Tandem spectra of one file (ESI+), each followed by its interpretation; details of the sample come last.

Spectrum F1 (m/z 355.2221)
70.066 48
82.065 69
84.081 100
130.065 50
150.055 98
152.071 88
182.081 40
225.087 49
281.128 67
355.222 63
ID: Tentative composition C18H31N2O5+. Elutes at 2.1 min.
Assigned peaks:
- 355.222 C18H31N2O5+ (precursor)
- 225.087 C10H13N2O4+
- 182.081 C9H12NO3+
- 152.071 C8H10NO2+
- 150.055 C8H8NO2+
- 130.065 C9H8N+
- 84.081 C5H10N+
- 82.065 C5H8N+
- 70.066 C4H8N+

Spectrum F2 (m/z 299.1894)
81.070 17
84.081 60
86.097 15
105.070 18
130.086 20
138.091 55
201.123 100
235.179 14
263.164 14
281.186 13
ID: Fragments with one fitting formula: 105.070 C8H9+, 86.097 C5H12N+, 84.081 C5H10N+, 81.070 C6H9+. Possible markers: 86.097 (leucine or isoleucine immonium), 84.081 (lysine or pipecolate immonium). Elutes at 2.6 min.

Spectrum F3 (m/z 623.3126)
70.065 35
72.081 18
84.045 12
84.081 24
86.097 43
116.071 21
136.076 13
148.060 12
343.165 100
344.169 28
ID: Fragments with one fitting formula: 136.076 C8H10NO+, 116.071 C5H10NO2+, 86.097 C5H12N+, 84.081 C5H10N+, 84.045 C4H6NO+, 72.081 C4H10N+, 70.065 C4H8N+. Possible markers: 86.097 (leucine or isoleucine immonium), 84.081 (lysine or pipecolate immonium), 70.065 (proline immonium). Elutes at 2.6 min.

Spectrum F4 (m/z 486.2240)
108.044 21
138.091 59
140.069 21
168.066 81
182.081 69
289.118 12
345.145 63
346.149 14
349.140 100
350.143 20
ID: Tentative formulas, best first: C25H32N3O7+ (91% of fragment height). Elutes at 3.0 min.

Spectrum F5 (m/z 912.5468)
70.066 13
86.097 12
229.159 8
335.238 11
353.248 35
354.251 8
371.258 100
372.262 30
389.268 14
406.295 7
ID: Fragments with one fitting formula: 86.097 C5H12N+, 70.066 C4H8N+. Elutes at 3.5 min.

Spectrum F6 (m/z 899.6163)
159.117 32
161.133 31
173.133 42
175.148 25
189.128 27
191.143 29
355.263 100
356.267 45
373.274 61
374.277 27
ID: Fragments with one fitting formula: 173.133 C13H17+, 161.133 C12H17+, 159.117 C12H15+. Elutes at 3.9 min.

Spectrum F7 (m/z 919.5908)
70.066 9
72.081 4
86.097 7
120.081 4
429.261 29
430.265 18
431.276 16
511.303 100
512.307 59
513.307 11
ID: Fragments with one fitting formula: 86.097 C5H12N+, 70.066 C4H8N+. Elutes at 4.0 min.

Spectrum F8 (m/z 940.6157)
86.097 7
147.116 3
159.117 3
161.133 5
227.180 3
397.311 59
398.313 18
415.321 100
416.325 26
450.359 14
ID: Fragments with one fitting formula: 161.133 C12H17+, 86.097 C5H12N+. Elutes at 4.5 min.

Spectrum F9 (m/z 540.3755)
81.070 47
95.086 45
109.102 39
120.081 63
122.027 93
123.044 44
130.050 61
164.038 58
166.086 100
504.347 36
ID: Tentative formulas, best first: C27H58NO5S2+ (95% of fragment height). Assuming C27H58NO5S2+: main product ions: 166.086 C9H12NO2+, 164.038 C5H10NO3S+, 130.050 C5H8NO3+, 123.044 C7H7O2+, 122.027 C3H8NO2S+, 120.081 C8H10N+, 109.102 C8H13+, 95.086 C7H11+, 81.070 C6H9+. Elutes at 5.1 min.

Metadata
Source: Mus musculus
Acquired on: Q Exactive
Study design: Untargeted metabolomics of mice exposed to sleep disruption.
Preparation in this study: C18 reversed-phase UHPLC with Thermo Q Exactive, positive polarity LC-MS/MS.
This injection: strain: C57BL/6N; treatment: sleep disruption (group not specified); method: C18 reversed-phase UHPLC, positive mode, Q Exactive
Dataset: ONR MouseStudy
Tags: Sleep disruption
